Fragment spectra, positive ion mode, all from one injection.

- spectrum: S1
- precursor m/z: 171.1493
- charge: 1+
* 55.055 (10) [C4H7+]
* 69.071 (6) [C5H9+]
* 72.045 (60) [C3H6NO+]
* 83.086 (21) [C6H11+]
* 89.071 (92) [C3H9N2O+]
* 90.075 (3)
* 171.149 (100) [C9H19N2O+ (precursor)]
-> Likely formula C9H18N2O ([M+H]+, ion C9H19N2O+). tR 3 s.
Possible structures for C9H18N2O [M+H]+ (probability): 3-Cyclohexyl-1,1-dimethylurea, CN(C)C(=O)NC1CCCCC1 17%; none of these 83%

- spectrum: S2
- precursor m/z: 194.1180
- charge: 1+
* 58.066 (20) [C3H8N+]
* 135.044 (64) [C8H7O2+]
* 136.048 (7)
* 149.962 (10)
* 170.975 (4)
* 172.953 (8)
* 172.978 (7)
* 188.925 (16)
* 190.966 (4)
* 194.118 (100) [C11H16NO2+ (precursor)]
-> Likely formula C11H15NO2 ([M+H]+, ion C11H16NO2+). tR 5 s.
Possible structures for C11H15NO2 [M+H]+ (probability): Butyl 4-aminobenzoate, CCCCOC(=O)c1ccc(N)cc1 10%; CC(N)CCc1ccc2cc1OCO2 4%; CNC(C)Cc1cccc(C(=O)O)c1 (in silico) 4%; none of these 82%

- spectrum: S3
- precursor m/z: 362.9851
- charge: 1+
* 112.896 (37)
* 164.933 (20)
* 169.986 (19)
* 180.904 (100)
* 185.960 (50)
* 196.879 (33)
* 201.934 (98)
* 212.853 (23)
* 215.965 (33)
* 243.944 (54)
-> Likely inorganic or metal-containing ion. tR 18 s.

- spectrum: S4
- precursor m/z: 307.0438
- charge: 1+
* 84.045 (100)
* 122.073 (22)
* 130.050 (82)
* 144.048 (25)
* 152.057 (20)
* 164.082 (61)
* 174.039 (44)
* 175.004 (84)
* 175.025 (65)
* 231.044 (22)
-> Likely inorganic or metal-containing ion. This scan alone may not settle the call. tR 31 s.

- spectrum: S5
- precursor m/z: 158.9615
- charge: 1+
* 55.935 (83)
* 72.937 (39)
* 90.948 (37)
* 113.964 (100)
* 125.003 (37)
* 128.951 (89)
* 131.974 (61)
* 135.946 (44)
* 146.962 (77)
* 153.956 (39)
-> Likely inorganic or metal-containing ion. tR 6 s.

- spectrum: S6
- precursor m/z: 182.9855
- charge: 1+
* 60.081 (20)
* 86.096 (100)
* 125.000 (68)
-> Likely inorganic or metal-containing ion. This scan alone may not settle the call. tR 17 s.

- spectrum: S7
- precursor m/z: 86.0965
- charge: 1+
* 53.003 (4)
* 56.050 (6) [C3H6N+]
* 56.965 (6)
* 57.058 (21)
* 58.066 (9) [C3H8N+]
* 69.034 (26)
* 69.070 (86) [C5H9+]
* 70.074 (5)
* 71.073 (4)
* 86.097 (100) [C5H12N+ (precursor)]
-> Likely formula C5H11N ([M+H]+, ion C5H12N+). tR 23 s.

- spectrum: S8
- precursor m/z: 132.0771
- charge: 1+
* 86.097 (17)
* 87.055 (3)
* 90.055 (100) [C3H8NO2+]
* 91.058 (4)
* 132.077 (61) [C4H10N3O2+ (precursor)]
-> [M+H]+ of C4H9N3O2, probably Creatine, CN(CC(=O)O)C(=N)N. tR 19 s.
Possible structures for C4H9N3O2 [M+H]+ (probability): Creatine, CN(CC(=O)O)C(=N)N 89%; none of these 11%

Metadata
Organism or sample type: Mus musculus
Instrument: Q-Exactive
Preparation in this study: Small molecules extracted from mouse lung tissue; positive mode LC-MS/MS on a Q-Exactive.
Treatment: air control
Setting: On counter
Genotype: LDLR knockout
Latitude and longitude as deposited: 32.84 N, 117.26 W
Method: positive mode LC-MS/MS, Q-Exactive
Time: 6 weeks
Medium: high-fat diet
Material: lung tissue
Data set: Mouse Lung Tissue Extract
